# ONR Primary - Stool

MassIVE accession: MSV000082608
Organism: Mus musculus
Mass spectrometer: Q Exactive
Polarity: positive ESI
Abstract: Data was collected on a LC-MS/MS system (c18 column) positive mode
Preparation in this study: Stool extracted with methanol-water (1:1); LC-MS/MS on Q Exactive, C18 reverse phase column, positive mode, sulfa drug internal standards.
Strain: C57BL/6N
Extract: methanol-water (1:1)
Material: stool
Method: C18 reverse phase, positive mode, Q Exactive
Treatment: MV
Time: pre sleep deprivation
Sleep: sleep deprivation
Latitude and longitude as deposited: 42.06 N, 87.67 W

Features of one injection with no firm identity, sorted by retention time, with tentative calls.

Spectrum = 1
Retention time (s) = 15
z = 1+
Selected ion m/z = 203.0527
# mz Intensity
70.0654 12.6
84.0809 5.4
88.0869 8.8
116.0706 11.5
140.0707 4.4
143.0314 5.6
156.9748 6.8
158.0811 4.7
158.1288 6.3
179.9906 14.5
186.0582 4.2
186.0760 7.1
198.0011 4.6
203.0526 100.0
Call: Losses from the precursor: C2H4O2 to 143.0314.

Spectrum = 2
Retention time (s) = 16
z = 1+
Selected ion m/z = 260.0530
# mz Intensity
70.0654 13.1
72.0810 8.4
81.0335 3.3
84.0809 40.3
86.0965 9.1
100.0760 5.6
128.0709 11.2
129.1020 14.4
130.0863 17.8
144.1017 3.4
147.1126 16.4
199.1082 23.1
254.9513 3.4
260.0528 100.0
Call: [M+K]+ of C8H15NO6; a weak lead is N-acetylglucosamine, CC(=O)NC1C(O)OC(CO)C(O)C1O or something close to it. Another ion of the same compound would help confirm this. Confidence 0.53.
Assigned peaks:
  260.0528 precursor
  130.0863 C6H12NO2+
  128.0709 C6H10NO2+
  100.0760 C5H10NO+
  86.0965 C5H12N+
  84.0809 C5H10N+
  81.0335 C5H5O+
  72.0810 C4H10N+
  70.0654 C4H8N+

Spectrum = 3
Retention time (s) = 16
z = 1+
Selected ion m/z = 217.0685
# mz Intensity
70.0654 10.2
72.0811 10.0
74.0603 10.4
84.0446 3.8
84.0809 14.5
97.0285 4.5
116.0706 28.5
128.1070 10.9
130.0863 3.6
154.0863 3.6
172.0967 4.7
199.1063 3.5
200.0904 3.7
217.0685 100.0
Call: By mass alone: 84.0446 C4H6NO+, 74.0603 C3H8NO+, 70.0654 C4H8N+.

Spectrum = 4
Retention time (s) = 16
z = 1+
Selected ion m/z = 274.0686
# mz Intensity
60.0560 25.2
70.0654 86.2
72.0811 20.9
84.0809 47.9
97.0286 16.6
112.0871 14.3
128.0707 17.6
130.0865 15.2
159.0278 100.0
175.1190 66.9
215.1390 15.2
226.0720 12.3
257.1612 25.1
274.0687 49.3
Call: By mass alone: 130.0865 C6H12NO2+, 128.0707 C6H10NO2+, 112.0871 C5H10N3+, 97.0286 C5H5O2+, 84.0809 C5H10N+, 72.0811 C4H10N+, 70.0654 C4H8N+.

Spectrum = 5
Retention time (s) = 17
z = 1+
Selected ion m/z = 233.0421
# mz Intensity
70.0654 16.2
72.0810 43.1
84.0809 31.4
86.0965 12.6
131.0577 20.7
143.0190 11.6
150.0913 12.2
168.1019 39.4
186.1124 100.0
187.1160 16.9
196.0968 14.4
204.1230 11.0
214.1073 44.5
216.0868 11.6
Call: By mass alone: 84.0809 C5H10N+, 72.0810 C4H10N+, 70.0654 C4H8N+.

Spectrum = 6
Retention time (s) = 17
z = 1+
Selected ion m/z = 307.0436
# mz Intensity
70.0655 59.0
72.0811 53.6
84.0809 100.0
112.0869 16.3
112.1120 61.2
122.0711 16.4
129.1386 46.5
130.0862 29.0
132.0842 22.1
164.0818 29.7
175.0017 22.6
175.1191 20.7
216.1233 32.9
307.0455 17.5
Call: Losses from the precursor: C5H8O4 to 175.0017. By mass alone: 130.0862 C6H12NO2+, 122.0711 C6H8N3+, 112.0869 C5H10N3+, 84.0809 C5H10N+, 72.0811 C4H10N+, 70.0655 C4H8N+.

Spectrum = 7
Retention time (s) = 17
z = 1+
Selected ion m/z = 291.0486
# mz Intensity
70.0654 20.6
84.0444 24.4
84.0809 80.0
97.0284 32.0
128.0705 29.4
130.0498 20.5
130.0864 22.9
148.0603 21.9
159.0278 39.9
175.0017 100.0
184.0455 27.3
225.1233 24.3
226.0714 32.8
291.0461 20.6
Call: By mass alone: 130.0864 C6H12NO2+, 130.0498 C5H8NO3+, 128.0705 C6H10NO2+, 97.0284 C5H5O2+, 84.0809 C5H10N+, 84.0444 C4H6NO+, 70.0654 C4H8N+. Ranked ion formulas (unconfirmed): C8H12N4O6P+ (72% of fragment height).

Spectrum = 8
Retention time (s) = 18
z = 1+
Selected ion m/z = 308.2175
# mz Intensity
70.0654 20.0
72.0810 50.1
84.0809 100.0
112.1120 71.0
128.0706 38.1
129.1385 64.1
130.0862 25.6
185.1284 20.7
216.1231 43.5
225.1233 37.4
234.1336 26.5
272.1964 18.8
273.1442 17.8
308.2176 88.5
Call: Ion C13H30N3O5+, likely [M+H]+ of C13H29N3O5; structure open. This scan alone may not settle the call. Confidence 0.85.
Assigned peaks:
  308.2176 precursor
  272.1964 C13H26N3O3+ loss of 2 H2O
  234.1336 C10H20NO5+ loss of C3H10N2
  216.1231 C10H18NO4+ loss of C3H12N2O
  130.0862 C6H12NO2+
  129.1385 C7H17N2+
  128.0706 C6H10NO2+
  112.1120 C7H14N+
  84.0809 C5H10N+
  72.0810 C4H10N+
  70.0654 C4H8N+

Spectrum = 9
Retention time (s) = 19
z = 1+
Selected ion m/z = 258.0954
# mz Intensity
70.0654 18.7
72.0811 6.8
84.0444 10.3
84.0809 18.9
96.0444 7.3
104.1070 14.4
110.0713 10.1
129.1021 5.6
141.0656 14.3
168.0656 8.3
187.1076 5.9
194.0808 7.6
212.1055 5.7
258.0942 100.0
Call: Ion C9H17NNaO6+, likely [M+Na]+ of C9H17NO6; structure open. Another ion of the same compound would help confirm this. Confidence 0.80.
Assigned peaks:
  258.0942 precursor
  168.0656 C8H10NO3+ loss of CH7NaO3
  104.1070 C5H14NO+
  96.0444 C5H6NO+
  84.0809 C5H10N+
  84.0444 C4H6NO+
  72.0811 C4H10N+
  70.0654 C4H8N+

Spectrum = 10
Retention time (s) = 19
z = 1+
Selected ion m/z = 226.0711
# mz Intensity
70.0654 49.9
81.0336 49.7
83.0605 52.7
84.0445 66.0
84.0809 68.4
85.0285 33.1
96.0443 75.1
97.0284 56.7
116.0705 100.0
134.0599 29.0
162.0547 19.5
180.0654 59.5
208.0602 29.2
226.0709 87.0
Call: Composition C10H12NO5+; not identified further. Confidence 1.00.
Assigned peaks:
  226.0709 precursor
  208.0602 C10H10NO4+ loss of H2O
  180.0654 C9H10NO3+ loss of CH2O2
  162.0547 C9H8NO2+ loss of CH2O2 + H2O
  134.0599 C8H8NO+ loss of C2H4O4
  97.0284 C5H5O2+
  96.0443 C5H6NO+
  85.0285 C4H5O2+
  84.0445 C4H6NO+
  81.0336 C5H5O+
  70.0654 C4H8N+

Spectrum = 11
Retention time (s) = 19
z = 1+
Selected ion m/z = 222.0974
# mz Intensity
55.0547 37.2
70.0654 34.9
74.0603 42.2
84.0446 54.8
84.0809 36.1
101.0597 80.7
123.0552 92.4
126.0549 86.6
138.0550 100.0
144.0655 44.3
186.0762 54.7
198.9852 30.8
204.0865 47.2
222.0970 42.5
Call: [M+H]+ of C8H15NO6; a weak lead is N-acetylglucosamine, CC(=O)NC1C(O)OC(CO)C(O)C1O or something close to it. Confidence 0.60.
Structure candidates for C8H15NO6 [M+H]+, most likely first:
  N-Acetyl-D-Mannosamine, CC(=O)NC(C=O)C(O)C(O)C(O)CO 11%
  N-acetylglucosamine, CC(=O)NC1C(O)OC(CO)C(O)C1O 10%
  CN(C=O)C1C(O)OC(CO)C(O)C1O 7%
  not listed 72%
Assigned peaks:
  222.0970 precursor
  204.0865 C8H14NO5+ loss of H2O
  186.0762 C8H12NO4+ loss of 2 H2O
  144.0655 C6H10NO3+ loss of C2H6O3
  138.0550 C7H8NO2+ loss of CH8O4
  126.0549 C6H8NO2+ loss of C2H8O4
  101.0597 C5H9O2+
  84.0809 C5H10N+
  84.0446 C4H6NO+
  74.0603 C3H8NO+
  70.0654 C4H8N+
  55.0547 C4H7+

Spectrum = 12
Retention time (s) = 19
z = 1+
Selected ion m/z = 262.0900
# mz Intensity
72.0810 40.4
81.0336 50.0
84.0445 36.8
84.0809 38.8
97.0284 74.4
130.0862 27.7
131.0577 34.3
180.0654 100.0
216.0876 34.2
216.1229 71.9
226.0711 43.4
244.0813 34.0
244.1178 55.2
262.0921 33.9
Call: Ion formula probably C8H17NNaO7+. Another ion of the same compound would help confirm this. Confidence 0.87.
Assigned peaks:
  262.0921 precursor
  130.0862 C6H12NO2+
  97.0284 C5H5O2+
  84.0809 C5H10N+
  84.0445 C4H6NO+
  81.0336 C5H5O+
  72.0810 C4H10N+

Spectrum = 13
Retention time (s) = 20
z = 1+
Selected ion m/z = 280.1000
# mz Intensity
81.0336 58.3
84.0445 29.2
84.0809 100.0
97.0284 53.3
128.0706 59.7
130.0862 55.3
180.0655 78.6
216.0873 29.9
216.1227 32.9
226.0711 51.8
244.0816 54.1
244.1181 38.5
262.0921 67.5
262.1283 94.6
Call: By mass alone: 130.0862 C6H12NO2+, 128.0706 C6H10NO2+, 97.0284 C5H5O2+, 84.0809 C5H10N+, 84.0445 C4H6NO+, 81.0336 C5H5O+.

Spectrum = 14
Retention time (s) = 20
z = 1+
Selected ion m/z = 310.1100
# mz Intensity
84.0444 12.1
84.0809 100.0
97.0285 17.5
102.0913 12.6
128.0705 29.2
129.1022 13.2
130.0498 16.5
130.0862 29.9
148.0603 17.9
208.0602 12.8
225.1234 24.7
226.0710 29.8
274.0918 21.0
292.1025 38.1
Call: By mass alone: 130.0862 C6H12NO2+, 130.0498 C5H8NO3+, 102.0913 C5H12NO+, 97.0285 C5H5O2+, 84.0809 C5H10N+, 84.0444 C4H6NO+.

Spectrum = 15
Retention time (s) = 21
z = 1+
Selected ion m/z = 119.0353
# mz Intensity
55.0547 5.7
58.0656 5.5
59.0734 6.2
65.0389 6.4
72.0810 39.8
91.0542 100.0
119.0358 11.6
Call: Composition C5H3N4+; not identified further. Another ion of the same compound would help confirm this. Much of the strong signal is not assigned to this ion.
